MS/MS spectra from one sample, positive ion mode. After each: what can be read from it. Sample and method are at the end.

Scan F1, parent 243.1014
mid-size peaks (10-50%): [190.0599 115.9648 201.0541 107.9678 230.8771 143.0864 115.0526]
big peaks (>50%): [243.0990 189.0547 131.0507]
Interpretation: Mass differences fit C3H6 to 201.0541. No formula scored well. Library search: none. Eluted at 14.5 min.

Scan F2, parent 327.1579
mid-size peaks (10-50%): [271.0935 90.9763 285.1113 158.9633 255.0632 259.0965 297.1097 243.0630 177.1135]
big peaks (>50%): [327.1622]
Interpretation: Mass differences fit C3H6 to 285.1113. No formula scored well. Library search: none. Eluted at 14.6 min.

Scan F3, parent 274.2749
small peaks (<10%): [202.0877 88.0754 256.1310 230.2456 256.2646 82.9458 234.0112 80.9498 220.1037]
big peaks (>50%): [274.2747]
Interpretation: The ion is C16H36NO2+. A better scan would help confirm this. Eluted at 14.6 min.

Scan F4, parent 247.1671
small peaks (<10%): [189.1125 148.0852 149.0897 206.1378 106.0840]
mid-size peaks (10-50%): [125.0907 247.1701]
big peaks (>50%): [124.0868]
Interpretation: Best ion formula, uncertain: C12H19N6+. A better scan would help confirm this. Eluted at 14.6 min.
Peak formulas, by exact mass: 189.1125 C10H13N4+ (C2H6N2 lost); 124.0868 C6H10N3+

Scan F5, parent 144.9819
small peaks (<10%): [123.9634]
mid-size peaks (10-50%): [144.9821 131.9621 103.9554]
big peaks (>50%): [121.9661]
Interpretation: Likely inorganic or metal-containing ion. Eluted at 14.6 min.

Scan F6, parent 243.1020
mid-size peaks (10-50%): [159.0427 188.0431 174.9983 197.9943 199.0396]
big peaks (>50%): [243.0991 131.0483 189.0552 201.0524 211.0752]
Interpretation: Mass differences fit CH4O to 211.0752. No formula scored well. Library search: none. Eluted at 14.5 min.

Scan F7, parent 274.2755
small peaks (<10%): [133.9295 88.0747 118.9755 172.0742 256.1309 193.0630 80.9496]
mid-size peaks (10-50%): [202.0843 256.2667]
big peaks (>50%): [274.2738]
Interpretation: The ion is C16H36NO2+. A better scan would help confirm this. Eluted at 14.5 min.

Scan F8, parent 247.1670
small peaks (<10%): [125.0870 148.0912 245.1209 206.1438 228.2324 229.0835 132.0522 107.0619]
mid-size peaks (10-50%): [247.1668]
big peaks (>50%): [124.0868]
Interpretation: The ion is C12H19N6+. A better scan would help confirm this. Eluted at 14.6 min.
Peak formulas, by exact mass: 247.1668 precursor; 124.0868 C6H10N3+

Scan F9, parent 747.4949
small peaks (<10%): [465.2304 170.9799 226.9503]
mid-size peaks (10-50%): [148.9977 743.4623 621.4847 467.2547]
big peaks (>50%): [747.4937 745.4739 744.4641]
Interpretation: The ion is C41H73NaO8P+. A better scan would help confirm this. Eluted at 14.5 min.

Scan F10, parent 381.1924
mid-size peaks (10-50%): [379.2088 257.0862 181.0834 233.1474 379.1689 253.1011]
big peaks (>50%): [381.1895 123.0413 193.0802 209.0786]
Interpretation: Best ion formula, uncertain: C20H29O7+. A better scan would help confirm this. Much of the strong signal is not assigned to this ion. Eluted at 14.5 min.

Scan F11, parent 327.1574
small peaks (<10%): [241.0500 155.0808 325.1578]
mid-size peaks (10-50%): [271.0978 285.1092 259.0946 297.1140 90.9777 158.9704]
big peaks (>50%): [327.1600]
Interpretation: The ion is C20H23O4+. A better scan would help confirm this. Eluted at 14.6 min.

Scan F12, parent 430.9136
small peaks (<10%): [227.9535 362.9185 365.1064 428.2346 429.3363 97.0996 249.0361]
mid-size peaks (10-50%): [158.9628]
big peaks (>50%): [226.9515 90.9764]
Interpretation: Likely inorganic or metal-containing ion. Eluted at 14.6 min.

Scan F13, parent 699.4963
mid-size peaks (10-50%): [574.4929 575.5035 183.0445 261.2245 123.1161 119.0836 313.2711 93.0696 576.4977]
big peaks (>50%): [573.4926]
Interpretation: The ion is C39H72O8P+. Eluted at 14.4 min.

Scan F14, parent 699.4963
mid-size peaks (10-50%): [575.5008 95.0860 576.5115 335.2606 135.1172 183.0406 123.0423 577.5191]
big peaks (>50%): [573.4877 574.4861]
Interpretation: Ion C39H72O8P+, likely [M+H]+ of C39H71O8P; structure open. Class: Glycerophospholipids. Eluted at 14.5 min.
Peak formulas, by exact mass: 577.5191 C37H69O4+; 576.5115 C37H68O4+•; 575.5008 C37H67O4+; 573.4877 C37H65O4+; 135.1172 C10H15+; 95.0860 C7H11+
Ranked candidates for C39H71O8P [M+H]+: 0.14 CCCCC=CCC=CCCCCCCCC(=O)OC(COC(=O)CCCCCCCC=CCCCCCCC)COP(=O)(O)OCC; 0.10 CCCCC=CCCCCCCCC(=O)OCC(COP(=O)(O)OCC)OC(=O)CCCCCCCCCC=CCC=CCCCCC; 0.10 CCCC=CCCCCCCCC(=O)OCC(COP(=O)(O)OCC)OC(=O)CCCCCCCCCC=CCC=CCCCCCC; 0.08 CCC=CCC=CCC=CCCCCCCCC(=O)OC(COC(=O)CCCCCCCCCCCCCCC)COP(=O)(O)OCC; 0.07 CCCCCC=CCCCCCCCC(=O)OCC(COP(=O)(O)OCC)OC(=O)CCCCCCCC=CCC=CCCCCCC; 0.51 something else

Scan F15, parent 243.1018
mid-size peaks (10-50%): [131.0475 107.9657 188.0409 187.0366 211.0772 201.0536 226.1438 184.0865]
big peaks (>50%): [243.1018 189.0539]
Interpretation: Best ion formula, uncertain: C15H15O3+. Eluted at 14.6 min.

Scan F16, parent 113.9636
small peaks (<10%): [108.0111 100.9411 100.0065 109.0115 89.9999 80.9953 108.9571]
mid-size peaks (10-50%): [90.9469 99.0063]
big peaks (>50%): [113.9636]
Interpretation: Likely iron adduct ion: FeC2H4NO+. A better scan would help confirm this. Eluted at 14.7 min.

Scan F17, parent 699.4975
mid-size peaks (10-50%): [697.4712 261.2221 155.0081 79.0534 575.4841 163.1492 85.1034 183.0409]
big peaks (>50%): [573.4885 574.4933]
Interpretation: Tentatively CCCCCC=CCC=CCCCCCCCC(=O)OC(COC(=O)CCCCCCCC=CCCCCCC)COP(=O)(O)OCC or a related isomer (C39H71O8P, [M+H]+). Class: Glycerophospholipids. Eluted at 14.5 min.
Peak formulas, by exact mass: 574.4933 C37H66O4+•; 573.4885 C37H65O4+; 261.2221 C18H29O+; 183.0409 C5H12O5P+; 79.0534 C6H7+
Ranked candidates for C39H71O8P [M+H]+: 0.14 CCCCC=CCC=CCCCCCCCC(=O)OC(COC(=O)CCCCCCCC=CCCCCCCC)COP(=O)(O)OCC; 0.10 CCC=CCC=CCC=CCCCCCCCC(=O)OC(COC(=O)CCCCCCCCCCCCCCC)COP(=O)(O)OCC; 0.07 CCCCCC=CCCCCCCCC(=O)OCC(COP(=O)(O)OCC)OC(=O)CCCCCCCC=CCC=CCCCCCC; 0.07 CCCCCC=CCC=CCCCCCCCC(=O)OC(COC(=O)CCCCCCCC=CCCCCCC)COP(=O)(O)OCC; 0.06 CCCC=CCC=CCCCCCCCC(=O)OC(COC(=O)CCCCCCCC=CCCCCCCCC)COP(=O)(O)OCC; 0.56 something else

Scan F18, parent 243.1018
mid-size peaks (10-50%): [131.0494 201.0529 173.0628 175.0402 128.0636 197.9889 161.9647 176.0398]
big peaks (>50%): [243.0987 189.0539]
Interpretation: Mass differences fit C5H8 to 175.0402. No formula scored well. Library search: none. Eluted at 14.5 min.

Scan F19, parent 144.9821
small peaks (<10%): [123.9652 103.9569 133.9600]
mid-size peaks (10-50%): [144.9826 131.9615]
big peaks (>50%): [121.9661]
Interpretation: Likely inorganic or metal-containing ion. Eluted at 14.6 min.

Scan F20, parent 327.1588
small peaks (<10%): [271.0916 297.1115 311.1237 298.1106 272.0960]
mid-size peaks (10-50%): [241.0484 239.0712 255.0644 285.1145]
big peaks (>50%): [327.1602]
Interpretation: Ion C20H23O4+, likely [M+H]+ of C20H22O4; structure open. Eluted at 14.6 min.

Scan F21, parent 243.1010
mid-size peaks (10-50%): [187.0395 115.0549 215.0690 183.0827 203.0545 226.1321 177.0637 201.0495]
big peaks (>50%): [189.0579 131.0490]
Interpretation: Mass differences fit C2H4 to 215.0690, C4H8 to 187.0395. Fragments with one fitting formula: 115.0549 C9H7+. No formula scored well. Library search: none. Eluted at 14.6 min.

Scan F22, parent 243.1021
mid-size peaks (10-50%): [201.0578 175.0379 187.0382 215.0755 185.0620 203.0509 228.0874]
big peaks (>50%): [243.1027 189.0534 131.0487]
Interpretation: Best ion formula, uncertain: C15H15O3+. Eluted at 14.6 min.

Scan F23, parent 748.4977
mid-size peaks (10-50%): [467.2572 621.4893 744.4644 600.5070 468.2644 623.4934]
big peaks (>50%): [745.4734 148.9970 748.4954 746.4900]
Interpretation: The ion is C41H73NaO8P+. The selected precursor is its M+1 isotope peak. Eluted at 14.5 min.

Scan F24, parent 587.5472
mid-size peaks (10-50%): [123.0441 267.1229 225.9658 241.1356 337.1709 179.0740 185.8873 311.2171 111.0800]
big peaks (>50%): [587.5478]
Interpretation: Best ion formula, uncertain: C36H72N2NaO2+. Another ion of the same compound would help confirm this. Eluted at 14.5 min.

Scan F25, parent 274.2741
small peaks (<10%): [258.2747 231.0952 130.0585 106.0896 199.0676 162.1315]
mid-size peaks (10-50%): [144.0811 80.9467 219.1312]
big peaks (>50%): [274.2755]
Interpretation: The ion is C16H36NO2+. Eluted at 14.5 min.

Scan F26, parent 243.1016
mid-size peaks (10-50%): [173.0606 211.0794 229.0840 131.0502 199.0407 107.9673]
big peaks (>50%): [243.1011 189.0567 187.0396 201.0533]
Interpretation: The ion is C15H15O3+. Eluted at 14.4 min.

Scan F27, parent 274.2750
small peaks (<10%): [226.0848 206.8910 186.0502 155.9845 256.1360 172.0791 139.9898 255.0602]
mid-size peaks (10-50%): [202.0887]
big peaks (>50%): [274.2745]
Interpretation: The ion is C16H36NO2+. A better scan would help confirm this. Eluted at 14.5 min.

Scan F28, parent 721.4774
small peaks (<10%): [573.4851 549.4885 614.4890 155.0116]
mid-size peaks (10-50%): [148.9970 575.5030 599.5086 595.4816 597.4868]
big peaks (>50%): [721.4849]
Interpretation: No formula scored well. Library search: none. Eluted at 14.6 min.

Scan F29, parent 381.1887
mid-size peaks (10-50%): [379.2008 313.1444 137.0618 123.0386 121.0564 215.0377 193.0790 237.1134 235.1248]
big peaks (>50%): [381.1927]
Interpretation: Best ion formula, uncertain: C20H29O7+. A better scan would help confirm this. Much of the strong signal is not assigned to this ion. Eluted at 14.4 min.

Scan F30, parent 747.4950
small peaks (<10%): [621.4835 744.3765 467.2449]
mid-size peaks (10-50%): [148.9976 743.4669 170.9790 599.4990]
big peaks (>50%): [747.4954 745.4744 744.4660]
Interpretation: The ion is C41H73NaO8P+. Eluted at 14.5 min.

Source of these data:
Organism or sample type: Citrus sinensis
Mass spectrometer: maXis 4G
Preparation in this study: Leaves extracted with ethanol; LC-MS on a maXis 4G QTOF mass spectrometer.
Material: leaf
Extract: ethanol
Method: maXis 4G LC-MS
Data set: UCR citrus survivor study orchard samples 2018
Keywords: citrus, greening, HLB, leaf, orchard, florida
